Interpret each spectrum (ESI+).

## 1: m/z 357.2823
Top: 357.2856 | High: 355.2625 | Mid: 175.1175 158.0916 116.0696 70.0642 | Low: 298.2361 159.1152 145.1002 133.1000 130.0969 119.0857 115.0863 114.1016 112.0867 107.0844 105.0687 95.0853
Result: The ion is C18H37N4O3+. Elutes at 9.0 min.
Peak assignments: m/z 357.2856 C18H37N4O3+ precursor | m/z 298.2361 C17H32NO3+ (loss of CH5N3) | m/z 158.0916 C6H12N3O2+ | m/z 145.1002 C11H13+ | m/z 133.1000 C10H13+ | m/z 130.0969 C5H12N3O+ | m/z 119.0857 C9H11+ | m/z 116.0696 C5H10NO2+ | m/z 115.0863 C5H11N2O+ | m/z 114.1016 C5H12N3+ | m/z 112.0867 C5H10N3+ | m/z 107.0844 C8H11+ | m/z 105.0687 C8H9+ | m/z 95.0853 C7H11+ | m/z 70.0642 C4H8N+

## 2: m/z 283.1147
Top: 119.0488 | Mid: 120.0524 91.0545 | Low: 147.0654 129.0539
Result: Formula candidates: C14H19O6+ (score 0.77, explains 85%). Top candidate: [M+H]+ of C14H18O6. Under C14H19O6+: assigned ions: 147.0654 C6H11O4+, 129.0539 C6H9O3+, 119.0488 C8H7O+, 91.0545 C7H7+. Elutes at 9.2 min.

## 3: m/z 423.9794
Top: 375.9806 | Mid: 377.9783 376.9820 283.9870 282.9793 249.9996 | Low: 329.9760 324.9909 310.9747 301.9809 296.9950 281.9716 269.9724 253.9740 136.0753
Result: Reads as inorganic or metal-containing ion. Elutes at 8.8 min.

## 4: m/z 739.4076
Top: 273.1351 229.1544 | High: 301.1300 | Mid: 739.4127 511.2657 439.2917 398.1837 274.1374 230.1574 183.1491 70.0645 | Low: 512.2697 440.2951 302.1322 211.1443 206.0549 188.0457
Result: C37H55N8O8+; most likely C37H54N8O8 as [M+H]+. No structure assigned. Elutes at 8.8 min.
Peak assignments: m/z 739.4127 C37H55N8O8+ precursor | m/z 273.1351 C16H19NO3+• | m/z 229.1544 C11H21N2O3+ | m/z 211.1443 C11H19N2O2+ | m/z 183.1491 C10H19N2O+ | m/z 70.0645 C4H8N+

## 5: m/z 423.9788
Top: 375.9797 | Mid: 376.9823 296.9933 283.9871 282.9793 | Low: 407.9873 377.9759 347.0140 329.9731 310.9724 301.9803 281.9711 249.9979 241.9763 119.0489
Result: Reads as inorganic or metal-containing ion. Elutes at 8.9 min.

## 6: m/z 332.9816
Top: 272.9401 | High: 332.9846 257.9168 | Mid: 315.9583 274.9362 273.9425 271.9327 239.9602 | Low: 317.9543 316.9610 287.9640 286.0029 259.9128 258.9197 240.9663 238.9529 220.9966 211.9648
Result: Reads as inorganic or metal-containing ion. Elutes at 8.7 min.

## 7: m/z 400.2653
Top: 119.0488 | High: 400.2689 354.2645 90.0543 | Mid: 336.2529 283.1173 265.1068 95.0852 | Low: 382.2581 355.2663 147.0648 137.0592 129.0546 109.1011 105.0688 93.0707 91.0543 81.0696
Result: C21H38NO6+; most likely C21H37NO6 as [M+H]+. No structure assigned. Elutes at 9.1 min.
Peak assignments: m/z 400.2689 C21H38NO6+ precursor | m/z 382.2581 C21H36NO5+ (loss of H2O) | m/z 336.2529 C20H34NO3+ (loss of CH2O2 + H2O) | m/z 147.0648 C6H11O4+ | m/z 137.0592 C8H9O2+ | m/z 129.0546 C6H9O3+ | m/z 119.0488 C8H7O+ | m/z 105.0688 C8H9+ | m/z 95.0852 C7H11+ | m/z 91.0543 C7H7+ | m/z 90.0543 C3H8NO2+ | m/z 81.0696 C6H9+

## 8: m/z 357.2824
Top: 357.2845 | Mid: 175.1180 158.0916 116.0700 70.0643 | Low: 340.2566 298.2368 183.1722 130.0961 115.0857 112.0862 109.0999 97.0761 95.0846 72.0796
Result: Tentatively Arg-C12:0, CCCCCCCCCCCC(=O)NC(CCCNC(=N)N)C(=O)O or a related isomer (C18H36N4O3, [M+H]+). Elutes at 9.0 min.
Peak assignments: m/z 357.2845 C18H37N4O3+ precursor | m/z 298.2368 C17H32NO3+ (loss of CH5N3) | m/z 175.1180 C6H15N4O2+ | m/z 158.0916 C6H12N3O2+ | m/z 116.0700 C5H10NO2+ | m/z 115.0857 C5H11N2O+ | m/z 112.0862 C5H10N3+ | m/z 109.0999 C8H13+ | m/z 97.0761 C5H9N2+ | m/z 95.0846 C7H11+ | m/z 70.0643 C4H8N+
Possible structures for C18H36N4O3 [M+H]+ (probability): 0.68 Arg-C12:0, CCCCCCCCCCCC(=O)NC(CCCNC(=N)N)C(=O)O | 0.32 something else

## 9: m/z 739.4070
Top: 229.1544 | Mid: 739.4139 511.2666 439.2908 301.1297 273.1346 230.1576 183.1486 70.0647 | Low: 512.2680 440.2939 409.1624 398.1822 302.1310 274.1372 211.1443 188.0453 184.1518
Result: C37H55N8O8+; most likely C37H54N8O8 as [M+H]+. No structure assigned. Likely class: Carboxylic acids and derivatives. Elutes at 9.3 min.
Peak assignments: m/z 739.4139 C37H55N8O8+ precursor | m/z 398.1822 C20H24N5O4+ | m/z 301.1297 C15H17N4O3+ | m/z 273.1346 C14H17N4O2+ | m/z 229.1544 C11H21N2O3+ | m/z 211.1443 C11H19N2O2+ | m/z 188.0453 C9H6N3O2+ | m/z 183.1486 C10H19N2O+ | m/z 70.0647 C4H8N+

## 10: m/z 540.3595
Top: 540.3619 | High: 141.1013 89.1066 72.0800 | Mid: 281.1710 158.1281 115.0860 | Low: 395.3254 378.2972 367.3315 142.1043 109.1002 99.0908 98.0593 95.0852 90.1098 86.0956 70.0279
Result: Small ions: 158.1281 C7H16N3O+, 115.0860 C5H11N2O+, 99.0908 C5H11N2+, 95.0852 C7H11+, 89.1066 C4H13N2+, 86.0956 C5H12N+, 72.0800 C4H10N+, 70.0279 C3H4NO+. Formula candidates: C28H50N3O7+ (score 0.39, explains 86%). Elutes at 9.0 min.

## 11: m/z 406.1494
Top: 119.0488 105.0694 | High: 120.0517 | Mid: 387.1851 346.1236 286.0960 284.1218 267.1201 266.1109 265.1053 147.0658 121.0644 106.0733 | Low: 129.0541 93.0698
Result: Small ions: 147.0658 C7H7N4+, 129.0541 C6H9O3+, 121.0644 C8H9O+, 105.0694 C8H9+, 93.0698 C7H9+. Elutes at 9.2 min.

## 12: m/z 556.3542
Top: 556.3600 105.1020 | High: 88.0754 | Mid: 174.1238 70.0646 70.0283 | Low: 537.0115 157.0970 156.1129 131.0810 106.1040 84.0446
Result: Formula candidates: C28H50N3O8+ (score 0.50, explains 89%). Top candidate: [M+H]+ of C28H49N3O8. Under C28H50N3O8+: peaks explained: 174.1238 C7H16N3O2+, 157.0970 C7H13N2O2+, 156.1129 C7H14N3O+, 105.1020 C4H13N2O+, 88.0754 C4H10NO+, 70.0646 C4H8N+, 70.0283 C3H4NO+. Elutes at 8.8 min.

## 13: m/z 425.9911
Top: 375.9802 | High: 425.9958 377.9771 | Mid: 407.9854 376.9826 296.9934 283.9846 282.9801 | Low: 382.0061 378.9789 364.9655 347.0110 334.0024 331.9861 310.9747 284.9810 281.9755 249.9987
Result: Reads as inorganic or metal-containing ion. Elutes at 8.8 min.

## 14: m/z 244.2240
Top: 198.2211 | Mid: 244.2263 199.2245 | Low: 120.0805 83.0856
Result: C14H30NO2+; most likely C14H29NO2 as [M+H]+. No structure assigned. Likely class: Carboxylic acids and derivatives. Elutes at 9.3 min.
Peak assignments: m/z 244.2263 C14H30NO2+ precursor | m/z 198.2211 C13H28N+ (loss of CH2O2)
Possible structures for C14H29NO2 [M+H]+ (probability): 0.45 2-Amino-tetradecanoic acid, CCCCCCCCCCCCC(N)C(=O)O | 0.06 CC(C)CCCCCCCCCC(N)C(=O)O (in silico) | 0.49 something else

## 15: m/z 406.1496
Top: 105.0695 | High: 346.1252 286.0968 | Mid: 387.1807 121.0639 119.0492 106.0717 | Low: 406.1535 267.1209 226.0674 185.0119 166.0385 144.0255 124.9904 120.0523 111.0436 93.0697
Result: Small ions: 111.0436 C6H7O2+, 105.0695 C8H9+, 93.0697 C7H9+. Elutes at 9.1 min.

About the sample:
Sample origin: Burkholderia
Mass spectrometer: impact
Preparation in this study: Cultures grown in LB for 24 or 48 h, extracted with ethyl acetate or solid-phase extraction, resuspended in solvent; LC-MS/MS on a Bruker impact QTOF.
Strain: Burkholderia cenocepacia J2315
Extract: ethyl acetate
Time: 48 h
Genotype: wild type
Medium: LB
Dataset: Burkholderia trimethoprim LB
MassIVE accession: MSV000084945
